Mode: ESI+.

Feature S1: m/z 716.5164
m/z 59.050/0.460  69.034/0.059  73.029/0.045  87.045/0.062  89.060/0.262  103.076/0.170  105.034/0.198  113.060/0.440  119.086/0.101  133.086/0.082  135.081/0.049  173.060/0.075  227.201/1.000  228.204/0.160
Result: By mass alone: 119.086 C9H11+, 113.060 C6H9O2+, 103.076 C5H11O2+, 89.060 C4H9O2+, 87.045 C4H7O2+, 69.034 C4H5O+, 59.050 C3H7O+. Formula: undetermined. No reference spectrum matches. Elutes at 1443 s.

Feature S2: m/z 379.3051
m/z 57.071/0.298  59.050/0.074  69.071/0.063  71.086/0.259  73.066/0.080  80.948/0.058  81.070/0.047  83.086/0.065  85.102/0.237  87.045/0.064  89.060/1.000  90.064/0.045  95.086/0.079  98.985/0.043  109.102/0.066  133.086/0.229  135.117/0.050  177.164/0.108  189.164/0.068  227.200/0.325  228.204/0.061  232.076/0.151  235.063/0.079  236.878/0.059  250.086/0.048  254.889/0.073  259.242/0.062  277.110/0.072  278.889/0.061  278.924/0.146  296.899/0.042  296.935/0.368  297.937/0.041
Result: By mass alone: 135.117 C10H15+, 109.102 C8H13+, 95.086 C7H11+, 89.060 C4H9O2+, 87.045 C4H7O2+, 85.102 C6H13+, 83.086 C6H11+, 73.066 C4H9O+, 71.086 C5H11+, 69.071 C5H9+, 59.050 C3H7O+. Formula: undetermined. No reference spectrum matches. Elutes at 1446 s.

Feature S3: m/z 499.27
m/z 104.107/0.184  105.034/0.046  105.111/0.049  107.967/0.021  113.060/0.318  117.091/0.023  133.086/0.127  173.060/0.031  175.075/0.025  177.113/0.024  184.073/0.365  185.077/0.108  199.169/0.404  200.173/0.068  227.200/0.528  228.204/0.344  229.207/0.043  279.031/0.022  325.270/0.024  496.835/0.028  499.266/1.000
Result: By mass alone: 113.060 C6H9O2+, 104.107 C5H14NO+. Formula: undetermined. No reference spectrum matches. Elutes at 1442 s.

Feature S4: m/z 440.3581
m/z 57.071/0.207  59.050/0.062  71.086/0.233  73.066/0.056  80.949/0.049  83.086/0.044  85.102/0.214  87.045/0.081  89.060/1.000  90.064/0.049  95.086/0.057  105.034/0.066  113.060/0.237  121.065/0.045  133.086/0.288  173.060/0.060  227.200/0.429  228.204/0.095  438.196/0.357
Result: By mass alone: 113.060 C6H9O2+, 95.086 C7H11+, 89.060 C4H9O2+, 87.045 C4H7O2+, 85.102 C6H13+, 73.066 C4H9O+, 71.086 C5H11+. Formula: undetermined. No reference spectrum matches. Elutes at 1443 s.

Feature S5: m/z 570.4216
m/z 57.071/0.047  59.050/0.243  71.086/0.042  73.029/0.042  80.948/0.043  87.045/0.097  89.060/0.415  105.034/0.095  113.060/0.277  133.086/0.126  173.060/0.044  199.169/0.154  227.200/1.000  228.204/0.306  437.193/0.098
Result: By mass alone: 113.060 C6H9O2+, 89.060 C4H9O2+, 87.045 C4H7O2+, 59.050 C3H7O+. Formula: undetermined. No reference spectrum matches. Elutes at 1444 s.

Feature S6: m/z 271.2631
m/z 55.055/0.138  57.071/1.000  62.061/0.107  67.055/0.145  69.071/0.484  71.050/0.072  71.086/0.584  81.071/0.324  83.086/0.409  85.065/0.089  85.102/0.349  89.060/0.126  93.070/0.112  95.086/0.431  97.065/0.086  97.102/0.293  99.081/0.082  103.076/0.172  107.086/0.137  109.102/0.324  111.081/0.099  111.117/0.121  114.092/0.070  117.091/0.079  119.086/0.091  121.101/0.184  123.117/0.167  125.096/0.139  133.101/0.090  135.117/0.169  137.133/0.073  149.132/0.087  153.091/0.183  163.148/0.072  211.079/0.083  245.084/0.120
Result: By mass alone: 117.091 C6H13O2+, 111.117 C8H15+, 103.076 C5H11O2+, 99.081 C6H11O+, 97.102 C7H13+, 89.060 C4H9O2+, 85.102 C6H13+, 85.065 C5H9O+, 83.086 C6H11+, 71.086 C5H11+, 71.050 C4H7O+, 69.071 C5H9+, 67.055 C5H7+, 62.061 C2H8NO+. Formula: undetermined. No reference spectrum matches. Elutes at 1446 s.

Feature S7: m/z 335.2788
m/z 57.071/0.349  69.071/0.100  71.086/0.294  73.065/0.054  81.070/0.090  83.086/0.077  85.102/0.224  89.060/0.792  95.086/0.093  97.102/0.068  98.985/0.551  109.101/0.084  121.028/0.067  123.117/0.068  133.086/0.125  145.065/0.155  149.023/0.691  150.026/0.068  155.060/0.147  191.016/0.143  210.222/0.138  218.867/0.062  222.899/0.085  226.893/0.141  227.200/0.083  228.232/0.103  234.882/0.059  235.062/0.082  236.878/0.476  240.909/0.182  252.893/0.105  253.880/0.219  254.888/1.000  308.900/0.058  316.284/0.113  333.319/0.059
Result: By mass alone: 123.117 C9H15+, 109.101 C8H13+, 97.102 C7H13+, 95.086 C7H11+, 89.060 C4H9O2+, 85.102 C6H13+, 83.086 C6H11+, 81.070 C6H9+, 73.065 C4H9O+, 71.086 C5H11+, 69.071 C5H9+, 57.071 C4H9+. Formula: undetermined. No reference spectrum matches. Elutes at 1442 s.

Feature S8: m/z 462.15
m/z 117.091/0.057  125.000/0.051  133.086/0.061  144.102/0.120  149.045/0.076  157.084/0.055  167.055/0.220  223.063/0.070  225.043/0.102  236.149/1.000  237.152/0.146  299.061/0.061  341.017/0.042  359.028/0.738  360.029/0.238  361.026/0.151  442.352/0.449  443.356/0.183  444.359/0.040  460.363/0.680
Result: Reads as siloxane background ion. Estimated probability 0.95. Elutes at 1442 s.

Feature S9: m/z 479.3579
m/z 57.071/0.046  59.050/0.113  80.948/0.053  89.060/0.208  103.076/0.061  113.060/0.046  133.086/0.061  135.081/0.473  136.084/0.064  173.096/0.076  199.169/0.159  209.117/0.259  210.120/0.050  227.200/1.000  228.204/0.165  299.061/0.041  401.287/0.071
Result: By mass alone: 103.076 C5H11O2+, 89.060 C4H9O2+, 59.050 C3H7O+. Formula: undetermined. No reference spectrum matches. Elutes at 1444 s.

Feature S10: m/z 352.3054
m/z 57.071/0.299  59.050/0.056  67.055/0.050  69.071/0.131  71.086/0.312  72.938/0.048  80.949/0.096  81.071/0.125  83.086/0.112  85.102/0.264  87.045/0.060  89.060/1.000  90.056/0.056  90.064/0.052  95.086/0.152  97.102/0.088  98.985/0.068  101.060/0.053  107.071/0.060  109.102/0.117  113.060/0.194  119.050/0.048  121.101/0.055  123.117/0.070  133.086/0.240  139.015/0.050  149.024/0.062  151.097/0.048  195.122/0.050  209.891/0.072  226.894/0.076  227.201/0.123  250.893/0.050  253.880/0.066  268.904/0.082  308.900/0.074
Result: By mass alone: 123.117 C9H15+, 121.101 C9H13+, 113.060 C6H9O2+, 109.102 C8H13+, 107.071 C4H11O3+, 101.060 C5H9O2+, 97.102 C7H13+, 95.086 C7H11+, 90.056 C3H8NO2+, 89.060 C4H9O2+, 87.045 C4H7O2+, 85.102 C6H13+, 83.086 C6H11+, 81.071 C6H9+, 71.086 C5H11+, 69.071 C5H9+, 59.050 C3H7O+. Formula: undetermined. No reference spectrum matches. Elutes at 1442 s.

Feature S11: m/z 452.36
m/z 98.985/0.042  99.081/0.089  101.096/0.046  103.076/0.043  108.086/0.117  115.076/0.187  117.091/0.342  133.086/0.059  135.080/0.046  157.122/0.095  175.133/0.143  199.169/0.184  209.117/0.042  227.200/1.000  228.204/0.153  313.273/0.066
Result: By mass alone: 117.091 C6H13O2+, 115.076 C6H11O2+, 99.081 C6H11O+. Formula: undetermined. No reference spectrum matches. Elutes at 1443 s.

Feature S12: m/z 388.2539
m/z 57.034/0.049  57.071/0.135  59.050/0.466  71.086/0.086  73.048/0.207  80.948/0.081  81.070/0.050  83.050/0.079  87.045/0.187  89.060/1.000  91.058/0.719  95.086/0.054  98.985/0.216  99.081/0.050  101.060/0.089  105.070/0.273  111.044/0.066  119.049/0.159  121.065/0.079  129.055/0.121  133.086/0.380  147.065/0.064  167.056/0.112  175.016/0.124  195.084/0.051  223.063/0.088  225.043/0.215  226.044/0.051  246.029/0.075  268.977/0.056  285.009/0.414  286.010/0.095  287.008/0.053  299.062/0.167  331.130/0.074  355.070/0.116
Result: By mass alone: 129.055 C6H9O3+, 121.065 C8H9O+, 111.044 C6H7O2+, 105.070 C8H9+, 101.060 C5H9O2+, 99.081 C6H11O+, 95.086 C7H11+, 89.060 C4H9O2+, 87.045 C4H7O2+, 83.050 C5H7O+, 71.086 C5H11+, 59.050 C3H7O+, 57.071 C4H9+. Formula: undetermined. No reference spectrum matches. Elutes at 1442 s.

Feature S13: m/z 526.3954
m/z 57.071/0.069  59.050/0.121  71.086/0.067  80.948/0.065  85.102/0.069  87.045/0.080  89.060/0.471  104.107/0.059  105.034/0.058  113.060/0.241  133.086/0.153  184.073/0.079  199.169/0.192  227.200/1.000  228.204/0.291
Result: By mass alone: 113.060 C6H9O2+, 104.107 C5H14NO+, 89.060 C4H9O2+, 87.045 C4H7O2+, 85.102 C6H13+, 71.086 C5H11+, 59.050 C3H7O+, 57.071 C4H9+. Formula: undetermined. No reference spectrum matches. Elutes at 1442 s.

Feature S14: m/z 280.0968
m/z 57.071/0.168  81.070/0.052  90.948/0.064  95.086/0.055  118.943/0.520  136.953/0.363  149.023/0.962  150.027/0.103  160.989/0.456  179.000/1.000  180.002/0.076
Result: By mass alone: 95.086 C7H11+, 81.070 C6H9+, 57.071 C4H9+. Formula: undetermined. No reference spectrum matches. Elutes at 1445 s.

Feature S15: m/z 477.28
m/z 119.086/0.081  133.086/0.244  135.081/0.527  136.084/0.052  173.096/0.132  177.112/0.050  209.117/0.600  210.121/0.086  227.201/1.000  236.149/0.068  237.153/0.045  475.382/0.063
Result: By mass alone: 119.086 C9H11+. Formula: undetermined. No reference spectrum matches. Elutes at 1443 s.

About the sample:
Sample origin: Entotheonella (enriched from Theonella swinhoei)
Mass spectrometer: Q Exactive
Study design: Extracts of the marine sponge Theonella swinhoei (yellow chemotype) were compared with extracts of Entotheonella-enriched cell fractions obtained by differential centrifugation. The aim was to show which sponge natural products are associated with the Entotheonella symbiont.
Study: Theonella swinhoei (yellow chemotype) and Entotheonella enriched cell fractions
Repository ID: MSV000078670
